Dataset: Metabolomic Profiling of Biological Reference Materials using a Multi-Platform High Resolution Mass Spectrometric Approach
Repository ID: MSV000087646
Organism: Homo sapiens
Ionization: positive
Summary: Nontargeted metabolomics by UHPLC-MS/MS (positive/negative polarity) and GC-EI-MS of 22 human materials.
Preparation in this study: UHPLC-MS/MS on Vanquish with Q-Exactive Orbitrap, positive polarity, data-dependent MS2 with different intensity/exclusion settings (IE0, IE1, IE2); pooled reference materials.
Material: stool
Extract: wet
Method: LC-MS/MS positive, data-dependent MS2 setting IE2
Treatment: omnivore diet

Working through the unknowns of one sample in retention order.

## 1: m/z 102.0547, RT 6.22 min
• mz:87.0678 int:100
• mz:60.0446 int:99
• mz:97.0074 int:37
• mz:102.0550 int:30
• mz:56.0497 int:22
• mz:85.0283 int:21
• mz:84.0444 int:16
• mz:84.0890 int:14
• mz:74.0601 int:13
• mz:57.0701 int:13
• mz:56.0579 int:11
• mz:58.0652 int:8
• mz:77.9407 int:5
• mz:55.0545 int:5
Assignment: The ion is C4H8NO2+.

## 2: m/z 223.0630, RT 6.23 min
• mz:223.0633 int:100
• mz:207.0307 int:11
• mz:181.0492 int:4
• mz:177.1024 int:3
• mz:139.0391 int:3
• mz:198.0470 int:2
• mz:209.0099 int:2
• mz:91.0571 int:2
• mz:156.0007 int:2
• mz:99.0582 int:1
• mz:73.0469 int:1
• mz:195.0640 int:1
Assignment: Likely siloxane background ion. This scan alone may not settle the call.

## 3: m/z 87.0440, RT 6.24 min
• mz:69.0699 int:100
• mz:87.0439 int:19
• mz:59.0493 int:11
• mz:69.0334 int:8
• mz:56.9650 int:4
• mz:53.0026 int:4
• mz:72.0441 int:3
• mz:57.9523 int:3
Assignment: The ion is C4H7O2+. This scan alone may not settle the call.

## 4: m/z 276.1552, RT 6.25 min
• mz:159.1126 int:100 C7H15N2O2+
• mz:230.1383 int:92
• mz:258.1324 int:73
• mz:129.1021 int:60 C6H13N2O+
• mz:187.1073 int:32 C8H15N2O3+ (C3H7NO2 lost)
• mz:86.0964 int:30 C5H12N+
• mz:132.1018 int:26 C6H14NO2+
• mz:138.0547 int:19 C7H8NO2+
• mz:157.0970 int:19 C7H13N2O2+
• mz:144.1017 int:18 C7H14NO2+
• mz:248.1491 int:18
• mz:212.1270 int:16
• mz:120.0652 int:16 C4H10NO3+
• mz:72.0807 int:16 C4H10N+
Assignment: Best ion formula, uncertain: C11H22N3O5+.

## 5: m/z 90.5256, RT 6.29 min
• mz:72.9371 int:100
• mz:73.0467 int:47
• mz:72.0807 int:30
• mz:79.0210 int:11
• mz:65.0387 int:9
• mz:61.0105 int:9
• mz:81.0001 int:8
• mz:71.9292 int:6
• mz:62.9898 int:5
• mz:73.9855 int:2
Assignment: Formula: undetermined. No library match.

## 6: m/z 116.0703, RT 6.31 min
• mz:70.0651 int:100 C4H8N+ pyrrolinium (proline/pyrrolidine immonium)
• mz:116.0705 int:40 precursor
• mz:72.9371 int:24
• mz:56.9424 int:13
• mz:90.9475 int:11
• mz:88.0753 int:9 C4H10NO+ (CO lost)
• mz:113.9637 int:7
• mz:74.9376 int:7
• mz:92.9479 int:5
• mz:108.9583 int:4
• mz:93.0543 int:3
• mz:98.0600 int:3
• mz:55.9346 int:3
Assignment: [M+H]+ of C5H9NO2, probably Proline, O=C(O)C1CCCN1. Class: Carboxylic acids and derivatives.
Possible structures for C5H9NO2 [M+H]+ (probability): 0.82 Proline, O=C(O)C1CCCN1; 0.18 something else

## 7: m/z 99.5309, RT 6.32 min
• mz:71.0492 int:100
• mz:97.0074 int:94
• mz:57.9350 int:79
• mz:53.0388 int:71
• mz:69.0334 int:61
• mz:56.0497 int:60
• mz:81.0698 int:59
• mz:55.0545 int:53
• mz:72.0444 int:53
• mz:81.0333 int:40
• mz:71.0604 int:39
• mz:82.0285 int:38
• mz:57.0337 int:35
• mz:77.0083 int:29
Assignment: Formula: undetermined. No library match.

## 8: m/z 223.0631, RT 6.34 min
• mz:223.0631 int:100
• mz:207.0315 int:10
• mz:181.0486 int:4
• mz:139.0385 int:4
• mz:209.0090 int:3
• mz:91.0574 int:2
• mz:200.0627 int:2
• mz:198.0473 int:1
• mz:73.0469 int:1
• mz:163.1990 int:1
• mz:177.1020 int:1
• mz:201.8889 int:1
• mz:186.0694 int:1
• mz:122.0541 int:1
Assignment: Likely siloxane background ion. This scan alone may not settle the call.

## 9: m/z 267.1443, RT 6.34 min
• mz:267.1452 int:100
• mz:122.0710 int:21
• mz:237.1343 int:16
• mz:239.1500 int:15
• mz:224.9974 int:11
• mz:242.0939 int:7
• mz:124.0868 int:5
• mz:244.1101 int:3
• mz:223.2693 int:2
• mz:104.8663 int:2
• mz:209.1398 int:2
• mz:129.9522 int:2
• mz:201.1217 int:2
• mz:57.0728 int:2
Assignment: Precursor loses CO to 239.1500, CH2O to 237.1343. Small ions: 124.0868 C6H10N3+, 122.0710 C6H8N3+. Tentative formulas, best first: C12H19N4O3+ (score 0.24, explains 50%). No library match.

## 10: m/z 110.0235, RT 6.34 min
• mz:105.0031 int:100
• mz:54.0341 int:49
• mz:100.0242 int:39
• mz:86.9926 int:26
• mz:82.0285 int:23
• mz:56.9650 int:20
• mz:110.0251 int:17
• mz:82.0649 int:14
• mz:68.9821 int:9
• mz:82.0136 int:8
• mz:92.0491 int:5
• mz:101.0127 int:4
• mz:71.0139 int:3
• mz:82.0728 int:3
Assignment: Best ion formula, uncertain: C5H4NO2+.

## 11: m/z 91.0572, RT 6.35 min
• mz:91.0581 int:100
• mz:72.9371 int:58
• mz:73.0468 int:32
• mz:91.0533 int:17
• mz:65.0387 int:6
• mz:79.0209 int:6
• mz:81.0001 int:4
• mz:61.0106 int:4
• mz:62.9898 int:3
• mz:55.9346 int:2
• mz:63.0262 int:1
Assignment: Precursor loses H2O to 73.0468. Formula: undetermined. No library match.

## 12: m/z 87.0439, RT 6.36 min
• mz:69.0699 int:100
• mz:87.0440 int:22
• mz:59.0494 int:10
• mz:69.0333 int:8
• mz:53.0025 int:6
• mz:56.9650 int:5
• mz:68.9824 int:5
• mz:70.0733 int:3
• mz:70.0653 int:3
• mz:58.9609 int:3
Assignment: The ion is C4H7O2+. This scan alone may not settle the call.

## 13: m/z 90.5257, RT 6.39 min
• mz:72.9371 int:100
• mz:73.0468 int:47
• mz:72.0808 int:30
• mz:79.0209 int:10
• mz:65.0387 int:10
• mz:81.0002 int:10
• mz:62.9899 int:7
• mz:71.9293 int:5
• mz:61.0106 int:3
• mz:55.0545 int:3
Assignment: Formula: undetermined. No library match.

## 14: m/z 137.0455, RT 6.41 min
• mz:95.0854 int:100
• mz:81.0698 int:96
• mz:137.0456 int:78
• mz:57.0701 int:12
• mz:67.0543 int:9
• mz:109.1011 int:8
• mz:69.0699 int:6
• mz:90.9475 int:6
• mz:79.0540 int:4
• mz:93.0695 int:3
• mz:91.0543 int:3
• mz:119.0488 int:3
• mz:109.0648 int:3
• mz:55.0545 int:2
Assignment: C5H5N4O+; most likely C5H4N4O as [M+H]+. No structure assigned. Much of the strong signal is not assigned to this ion.

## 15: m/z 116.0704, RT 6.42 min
• mz:70.0651 int:100 C4H8N+ pyrrolinium (proline/pyrrolidine immonium)
• mz:116.0704 int:37 precursor
• mz:72.9371 int:25
• mz:90.9476 int:13
• mz:56.9425 int:11
• mz:113.9635 int:10
• mz:74.9376 int:8
• mz:88.0756 int:5 C4H10NO+ (CO lost)
• mz:92.9478 int:5
• mz:98.0599 int:4
• mz:108.9581 int:3
• mz:57.9349 int:2
• mz:55.9347 int:2
• mz:93.0542 int:2
Assignment: [M+H]+ of C5H9NO2, probably Proline, O=C(O)C1CCCN1. Class: Carboxylic acids and derivatives.
Possible structures for C5H9NO2 [M+H]+ (probability): 0.82 Proline, O=C(O)C1CCCN1; 0.18 something else
